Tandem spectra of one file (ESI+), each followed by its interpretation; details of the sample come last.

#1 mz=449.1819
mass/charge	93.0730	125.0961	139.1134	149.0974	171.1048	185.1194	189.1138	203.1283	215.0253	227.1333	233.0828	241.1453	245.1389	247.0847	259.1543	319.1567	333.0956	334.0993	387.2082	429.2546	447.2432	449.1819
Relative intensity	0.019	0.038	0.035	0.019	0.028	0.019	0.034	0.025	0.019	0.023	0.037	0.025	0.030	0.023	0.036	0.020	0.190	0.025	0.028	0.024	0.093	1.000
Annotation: Tentative composition C21H30NaO9+. This scan alone may not settle the call. Estimated probability 0.87. Observed at 304 s.
Annotated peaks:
125.0961 = C8H13O+
139.1134 = C9H15O+
149.0974 = C10H13O+
185.1194 = C10H17O3+
189.1138 = C9H17O4+
203.1283 = C10H19O4+
233.0828 = C13H13O4+
241.1453 = C13H21O4+
319.1567 = C18H23O5+ (loss of C3H7NaO4)
333.0956 = C15H18NaO7+ (loss of C6H12O2)
449.1819 = precursor

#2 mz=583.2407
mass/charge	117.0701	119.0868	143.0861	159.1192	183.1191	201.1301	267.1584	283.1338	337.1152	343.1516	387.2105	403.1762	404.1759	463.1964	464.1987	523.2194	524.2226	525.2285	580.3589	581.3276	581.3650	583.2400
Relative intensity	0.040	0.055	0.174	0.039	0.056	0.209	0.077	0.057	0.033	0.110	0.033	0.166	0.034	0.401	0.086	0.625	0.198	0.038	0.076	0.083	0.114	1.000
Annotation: Tentative composition C26H40NaO13+. This scan alone may not settle the call. Estimated probability 0.76. Observed at 301 s.
Annotated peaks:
117.0701 = C9H9+
119.0868 = C9H11+
143.0861 = C11H11+
183.1191 = C14H15+
201.1301 = C14H17O+
343.1516 = C18H24NaO5+
387.2105 = C21H32NaO5+ (loss of C5H8O8)
403.1762 = C20H28NaO7+ (loss of C6H12O6)
583.2400 = precursor

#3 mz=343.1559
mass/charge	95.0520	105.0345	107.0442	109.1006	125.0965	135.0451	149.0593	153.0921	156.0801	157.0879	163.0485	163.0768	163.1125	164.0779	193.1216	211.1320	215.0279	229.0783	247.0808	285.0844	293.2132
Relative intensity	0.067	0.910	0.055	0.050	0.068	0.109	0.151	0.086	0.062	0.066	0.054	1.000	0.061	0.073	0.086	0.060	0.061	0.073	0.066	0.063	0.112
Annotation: Likely formula C20H22O5 ([M+H]+, ion C20H23O5+). Estimated probability 0.79. Observed at 300 s.
Candidates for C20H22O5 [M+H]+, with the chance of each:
30% Di(propylene glycol) dibenzoate, CC(COCC(C)OC(=O)c1ccccc1)OC(=O)c1ccccc1
16% 2-(2-benzoyloxypropoxy)propyl benzoate, CC(COC(=O)c1ccccc1)OCC(C)OC(=O)c1ccccc1
12% 3-(3-benzoyloxypropoxy)propyl benzoate, O=C(OCCCOCCCOC(=O)c1ccccc1)c1ccccc1
8% 2-(1-benzoyloxypropan-2-yloxy)propyl benzoate, CC(COC(=O)c1ccccc1)OC(C)COC(=O)c1ccccc1
34% something else
Annotated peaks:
105.0345 = C7H5O+
109.1006 = C8H13+
125.0965 = C8H13O+
135.0451 = C8H7O2+
149.0593 = C9H9O2+ (loss of C11H14O3)
153.0921 = C9H13O2+ (loss of C11H10O3)
157.0879 = C8H13O3+ (loss of C12H10O2)
163.0768 = C10H11O2+ (loss of C10H12O3)
163.1125 = C11H15O+ (loss of C9H8O4)
193.1216 = C12H17O2+ (loss of C8H6O3)
211.1320 = C12H19O3+ (loss of C8H4O2)

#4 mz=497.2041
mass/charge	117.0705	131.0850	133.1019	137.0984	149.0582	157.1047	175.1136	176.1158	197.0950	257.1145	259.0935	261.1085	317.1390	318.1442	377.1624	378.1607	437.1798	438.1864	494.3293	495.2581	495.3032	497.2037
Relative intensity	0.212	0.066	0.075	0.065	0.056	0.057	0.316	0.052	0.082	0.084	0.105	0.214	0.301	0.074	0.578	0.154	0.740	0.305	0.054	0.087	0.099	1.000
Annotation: Likely formula C22H34O11 ([M+Na]+, ion C22H34NaO11+). This scan alone may not settle the call. Estimated probability 0.86. Observed at 287 s.
Annotated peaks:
117.0705 = C9H9+
133.1019 = C10H13+
175.1136 = C12H15O+
257.1145 = C14H18NaO3+
259.0935 = C13H16NaO4+
261.1085 = C13H18NaO4+
317.1390 = C16H22NaO5+ (loss of C6H12O6)
377.1624 = C20H25O7+ (loss of C2H9NaO4)
437.1798 = C20H30NaO9+ (loss of C2H4O2)
497.2037 = precursor

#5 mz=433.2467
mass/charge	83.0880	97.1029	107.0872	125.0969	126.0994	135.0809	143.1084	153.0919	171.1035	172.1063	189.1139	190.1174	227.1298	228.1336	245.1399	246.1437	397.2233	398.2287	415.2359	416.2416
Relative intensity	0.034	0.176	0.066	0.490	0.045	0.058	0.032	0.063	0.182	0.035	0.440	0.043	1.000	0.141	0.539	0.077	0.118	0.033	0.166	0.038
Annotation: Probably not a sample metabolite as such: magnesium adduct ion, MgC18H39N3O5S+. Estimated probability 0.54. Observed at 293 s.

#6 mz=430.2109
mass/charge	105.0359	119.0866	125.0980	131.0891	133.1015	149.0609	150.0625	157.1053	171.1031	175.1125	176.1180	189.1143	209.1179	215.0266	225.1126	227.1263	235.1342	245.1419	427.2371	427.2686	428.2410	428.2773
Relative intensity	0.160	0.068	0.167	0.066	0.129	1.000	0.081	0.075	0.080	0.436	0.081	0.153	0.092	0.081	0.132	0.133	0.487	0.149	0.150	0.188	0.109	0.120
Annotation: Likely formula C20H28O9 ([M+NH4]+, ion C20H32NO9+). Class: Benzene and substituted derivatives. This scan alone may not settle the call. Estimated probability 0.85. Observed at 287 s.
Annotated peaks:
119.0866 = C9H11+
125.0980 = C8H13O+
133.1015 = C10H13+
149.0609 = C9H9O2+
171.1031 = C9H15O3+
175.1125 = C12H15O+
189.1143 = C9H17O4+
209.1179 = C12H17O3+
225.1126 = C12H17O4+
227.1263 = C12H19O4+
235.1342 = C14H19O3+ (loss of C6H13NO6)

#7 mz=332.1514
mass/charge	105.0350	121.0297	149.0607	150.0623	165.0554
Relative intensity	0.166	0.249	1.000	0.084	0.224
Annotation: Likely Diethylene glycol dibenzoate, O=C(OCCOCCOC(=O)c1ccccc1)c1ccccc1 (C18H18O5, [M+NH4]+). Class: Benzene and substituted derivatives. This scan alone may not settle the call. Estimated probability 0.78. Observed at 306 s.
Candidates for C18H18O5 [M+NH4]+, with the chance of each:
78% Diethylene glycol dibenzoate, O=C(OCCOCCOC(=O)c1ccccc1)c1ccccc1
22% something else
Annotated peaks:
105.0350 = C7H5O+ benzoyl
121.0297 = C7H5O2+
149.0607 = C9H9O2+ (loss of C9H13NO3)
165.0554 = C9H9O3+ (loss of C9H13NO2)

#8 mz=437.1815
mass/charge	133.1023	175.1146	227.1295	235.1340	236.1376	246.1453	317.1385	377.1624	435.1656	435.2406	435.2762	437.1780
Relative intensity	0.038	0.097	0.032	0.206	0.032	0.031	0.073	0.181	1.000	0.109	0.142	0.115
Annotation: Likely formula C20H30O9 ([M+Na]+, ion C20H30NaO9+). Observed at 287 s.

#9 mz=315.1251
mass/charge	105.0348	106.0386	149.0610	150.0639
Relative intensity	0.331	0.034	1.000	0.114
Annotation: [M+H]+ of C18H18O5; best candidate, uncertain: Diethylene glycol dibenzoate, O=C(OCCOCCOC(=O)c1ccccc1)c1ccccc1. Estimated probability 0.56. Observed at 285 s.
Candidates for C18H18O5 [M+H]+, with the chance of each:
56% Diethylene glycol dibenzoate, O=C(OCCOCCOC(=O)c1ccccc1)c1ccccc1
44% something else
Annotated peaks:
105.0348 = C7H5O+
149.0610 = C9H9O2+ (loss of C9H10O3)

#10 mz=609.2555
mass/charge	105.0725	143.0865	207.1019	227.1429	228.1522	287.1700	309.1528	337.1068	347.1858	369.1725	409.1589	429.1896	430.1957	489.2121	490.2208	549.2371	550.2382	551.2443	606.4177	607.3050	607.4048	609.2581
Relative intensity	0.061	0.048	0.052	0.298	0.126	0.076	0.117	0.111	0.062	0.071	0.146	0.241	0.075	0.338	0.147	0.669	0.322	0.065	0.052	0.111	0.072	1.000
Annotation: Likely formula C28H42O13 ([M+Na]+, ion C28H42NaO13+). This scan alone may not settle the call. Estimated probability 0.89. Observed at 318 s.
Annotated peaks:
143.0865 = C11H11+
309.1528 = C13H25O8+
369.1725 = C15H29O10+
429.1896 = C22H30NaO7+ (loss of C6H12O6)
609.2581 = precursor

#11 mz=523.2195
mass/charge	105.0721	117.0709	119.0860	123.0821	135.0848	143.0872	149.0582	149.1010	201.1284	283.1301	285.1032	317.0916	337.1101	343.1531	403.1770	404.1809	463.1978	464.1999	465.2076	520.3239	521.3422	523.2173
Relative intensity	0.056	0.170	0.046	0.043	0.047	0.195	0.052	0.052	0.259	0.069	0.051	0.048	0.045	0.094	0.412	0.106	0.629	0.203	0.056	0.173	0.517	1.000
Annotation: Likely formula C24H36O11 ([M+Na]+, ion C24H36NaO11+). This scan alone may not settle the call. Estimated probability 0.84. Observed at 301 s.
Annotated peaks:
117.0709 = C9H9+
119.0860 = C9H11+
123.0821 = C8H11O+
143.0872 = C11H11+
201.1284 = C14H17O+
343.1531 = C18H24NaO5+ (loss of C6H12O6)
523.2173 = precursor

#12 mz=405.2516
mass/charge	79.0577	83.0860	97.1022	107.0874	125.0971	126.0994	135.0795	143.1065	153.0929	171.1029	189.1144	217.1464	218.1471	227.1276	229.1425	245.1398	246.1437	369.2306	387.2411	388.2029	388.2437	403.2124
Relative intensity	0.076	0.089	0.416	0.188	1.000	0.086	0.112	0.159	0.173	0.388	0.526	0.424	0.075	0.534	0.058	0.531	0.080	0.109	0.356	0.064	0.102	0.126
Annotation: Tentative composition C20H37O8+. Observed at 282 s.
Annotated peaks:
83.0860 = C6H11+
97.1022 = C7H13+
107.0874 = C8H11+
125.0971 = C8H13O+
135.0795 = C9H11O+
143.1065 = C8H15O2+
153.0929 = C9H13O2+
171.1029 = C9H15O3+
189.1144 = C9H17O4+
217.1464 = C11H21O4+ (loss of C9H16O4)
227.1276 = C12H19O4+ (loss of C8H18O4)
229.1425 = C12H21O4+ (loss of C8H16O4)
245.1398 = C12H21O5+ (loss of C8H16O3)
369.2306 = C20H33O6+ (loss of 2 H2O)
387.2411 = C20H35O7+ (loss of H2O)

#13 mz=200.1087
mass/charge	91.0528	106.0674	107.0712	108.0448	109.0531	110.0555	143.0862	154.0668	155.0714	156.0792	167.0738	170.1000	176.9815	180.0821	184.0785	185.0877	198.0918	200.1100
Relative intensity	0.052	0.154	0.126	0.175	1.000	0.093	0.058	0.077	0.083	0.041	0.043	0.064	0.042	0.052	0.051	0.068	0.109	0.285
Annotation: [M+H]+ of C13H13NO; a weak lead is 3-(4-methylanilino)phenol, Cc1ccc(Nc2cccc(O)c2)cc1 or something close to it. Class: Benzene and substituted derivatives. Estimated probability 0.50. Observed at 306 s.
Annotated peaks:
91.0528 = C7H7+ (loss of C6H7NO)
108.0448 = C6H6NO+ (loss of C7H8)
143.0862 = C11H11+ (loss of C2H3NO)
154.0668 = C11H8N+ (loss of C2H6O)
156.0792 = C11H10N+ (loss of C2H4O)

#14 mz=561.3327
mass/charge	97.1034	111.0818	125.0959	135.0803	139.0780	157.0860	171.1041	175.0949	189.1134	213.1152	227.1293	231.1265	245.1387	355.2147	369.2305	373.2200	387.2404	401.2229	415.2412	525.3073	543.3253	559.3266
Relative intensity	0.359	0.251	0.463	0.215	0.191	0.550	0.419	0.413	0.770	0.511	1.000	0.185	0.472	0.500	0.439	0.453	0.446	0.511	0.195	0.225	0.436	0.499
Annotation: Tentative composition C28H49O11+. Observed at 332 s.
Annotated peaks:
111.0818 = C7H11O+
125.0959 = C8H13O+
135.0803 = C9H11O+
157.0860 = C8H13O3+
175.0949 = C8H15O4+
189.1134 = C9H17O4+
227.1293 = C12H19O4+
245.1387 = C12H21O5+
355.2147 = C19H31O6+
369.2305 = C20H33O6+ (loss of C8H16O5)
373.2200 = C19H33O7+ (loss of C9H16O4)
387.2404 = C20H35O7+ (loss of C8H14O4)
525.3073 = C28H45O9+ (loss of 2 H2O)

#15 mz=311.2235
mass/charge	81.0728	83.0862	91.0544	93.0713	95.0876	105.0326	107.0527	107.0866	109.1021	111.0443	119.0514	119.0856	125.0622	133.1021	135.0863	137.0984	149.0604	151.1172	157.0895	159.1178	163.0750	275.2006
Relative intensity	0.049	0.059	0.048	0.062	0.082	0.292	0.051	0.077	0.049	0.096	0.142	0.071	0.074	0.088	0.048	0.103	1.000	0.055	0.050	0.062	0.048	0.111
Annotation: Tentative composition C18H31O4+. Estimated probability 0.82. Observed at 331 s.
Annotated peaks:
83.0862 = C6H11+
91.0544 = C7H7+
93.0713 = C7H9+
105.0326 = C7H5O+
107.0866 = C8H11+
109.1021 = C8H13+
111.0443 = C6H7O2+
119.0856 = C9H11+ (loss of C9H20O4)
133.1021 = C10H13+ (loss of C8H18O4)
149.0604 = C9H9O2+ (loss of C9H22O2)
159.1178 = C12H15+ (loss of C6H16O4)
163.0750 = C10H11O2+ (loss of C8H20O2)
275.2006 = C18H27O2+ (loss of 2 H2O)

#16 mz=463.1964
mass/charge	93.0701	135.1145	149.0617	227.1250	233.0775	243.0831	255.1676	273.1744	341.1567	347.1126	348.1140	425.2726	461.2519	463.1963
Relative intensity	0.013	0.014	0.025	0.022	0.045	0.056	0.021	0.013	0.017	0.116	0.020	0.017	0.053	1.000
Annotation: Tentative composition C22H32NaO9+. This scan alone may not settle the call. Estimated probability 0.78. Observed at 322 s.
Annotated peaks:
93.0701 = C7H9+
149.0617 = C9H9O2+
227.1250 = C10H20NaO4+
233.0775 = C11H14NaO4+
347.1126 = C16H20NaO7+ (loss of C6H12O2)
463.1963 = precursor

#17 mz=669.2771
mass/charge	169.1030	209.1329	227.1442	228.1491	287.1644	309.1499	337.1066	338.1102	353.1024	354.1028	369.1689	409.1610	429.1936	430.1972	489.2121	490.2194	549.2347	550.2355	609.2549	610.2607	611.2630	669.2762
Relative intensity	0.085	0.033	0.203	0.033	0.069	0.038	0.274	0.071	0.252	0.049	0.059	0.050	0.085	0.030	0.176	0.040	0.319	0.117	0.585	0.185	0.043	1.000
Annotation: Tentative composition C30H46NaO15+. Estimated probability 0.69. Observed at 318 s.
Annotated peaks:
169.1030 = C13H13+
227.1442 = C16H19O+
369.1689 = C20H26NaO5+
489.2121 = C24H34NaO9+ (loss of C6H12O6)
669.2762 = precursor

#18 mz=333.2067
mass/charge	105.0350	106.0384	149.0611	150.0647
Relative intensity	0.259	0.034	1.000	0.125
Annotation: Likely formula C20H28O4 ([M+H]+, ion C20H29O4+). This scan alone may not settle the call. Estimated probability 0.75. Observed at 327 s.
Annotated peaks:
105.0350 = C7H5O+
149.0611 = C9H9O2+ (loss of C11H20O2)

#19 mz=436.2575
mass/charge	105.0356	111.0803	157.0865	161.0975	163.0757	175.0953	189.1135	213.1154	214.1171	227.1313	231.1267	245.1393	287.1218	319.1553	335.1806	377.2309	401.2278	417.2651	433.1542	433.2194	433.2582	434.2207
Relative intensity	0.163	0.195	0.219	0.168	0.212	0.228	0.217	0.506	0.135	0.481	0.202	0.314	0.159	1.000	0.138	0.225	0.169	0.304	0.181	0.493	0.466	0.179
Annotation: Ion formula C20H38NO9+; adduct and structure open. This scan alone may not settle the call. Estimated probability 0.95. Observed at 280 s.
Annotated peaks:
105.0356 = C7H5O+
111.0803 = C7H11O+
157.0865 = C8H13O3+
161.0975 = C11H13O+
163.0757 = C10H11O2+
175.0953 = C8H15O4+
189.1135 = C9H17O4+
245.1393 = C12H21O5+ (loss of C8H17NO4)
319.1553 = C18H23O5+ (loss of C2H15NO4)

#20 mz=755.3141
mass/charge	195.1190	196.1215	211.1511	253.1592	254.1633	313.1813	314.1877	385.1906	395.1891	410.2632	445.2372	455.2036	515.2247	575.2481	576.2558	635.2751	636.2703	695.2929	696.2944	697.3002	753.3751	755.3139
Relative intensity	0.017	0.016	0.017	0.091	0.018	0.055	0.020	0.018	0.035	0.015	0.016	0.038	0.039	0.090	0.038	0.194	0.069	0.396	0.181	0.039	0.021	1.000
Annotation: Tentative composition C34H52NaO17+. Estimated probability 0.67. Observed at 329 s.
Annotated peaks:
195.1190 = C15H15+
455.2036 = C24H32NaO7+
515.2247 = C26H36NaO9+
575.2481 = C28H40NaO11+ (loss of C6H12O6)
755.3139 = precursor

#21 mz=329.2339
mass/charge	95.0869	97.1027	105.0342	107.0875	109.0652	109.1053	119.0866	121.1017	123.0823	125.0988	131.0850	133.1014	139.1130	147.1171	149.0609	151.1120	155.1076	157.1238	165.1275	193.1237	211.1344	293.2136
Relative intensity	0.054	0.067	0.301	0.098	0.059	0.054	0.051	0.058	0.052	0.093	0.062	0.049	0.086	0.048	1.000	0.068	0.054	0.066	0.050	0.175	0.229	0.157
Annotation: A weak lead: FA 18:2;O3, C18H32O5, [M+H]+. Estimated probability 0.57. Observed at 298 s.
Annotated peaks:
95.0869 = C7H11+
97.1027 = C7H13+
105.0342 = C7H5O+
107.0875 = C8H11+
109.0652 = C7H9O+
119.0866 = C9H11+
121.1017 = C9H13+
123.0823 = C8H11O+
131.0850 = C10H11+ (loss of C8H22O5)
133.1014 = C10H13+ (loss of C8H20O5)
139.1130 = C9H15O+ (loss of C9H18O4)
147.1171 = C11H15+ (loss of C7H18O5)
149.0609 = C9H9O2+ (loss of C9H24O3)
151.1120 = C10H15O+ (loss of C8H18O4)
155.1076 = C9H15O2+ (loss of C9H18O3)
157.1238 = C9H17O2+ (loss of C9H16O3)
165.1275 = C11H17O+ (loss of C7H16O4)
211.1344 = C12H19O3+ (loss of C6H14O2)
293.2136 = C18H29O3+ (loss of 2 H2O)

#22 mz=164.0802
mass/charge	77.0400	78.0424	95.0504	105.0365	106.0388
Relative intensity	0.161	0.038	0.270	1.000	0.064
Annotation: Tentative composition C10H11O2+. What was isolated is the M+1 isotope of that ion. Observed at 273 s.

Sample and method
Sample origin: Homo sapiens
MS platform: maXis
Study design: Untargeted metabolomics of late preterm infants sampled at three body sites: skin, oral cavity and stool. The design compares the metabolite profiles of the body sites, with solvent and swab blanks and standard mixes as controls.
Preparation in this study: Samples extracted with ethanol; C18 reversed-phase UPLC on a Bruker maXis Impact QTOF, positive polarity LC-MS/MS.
Clinical group: healthy late preterm infant
Method: C18 RP-UPLC maXis Impact positive mode
Material: skin swab
Tags: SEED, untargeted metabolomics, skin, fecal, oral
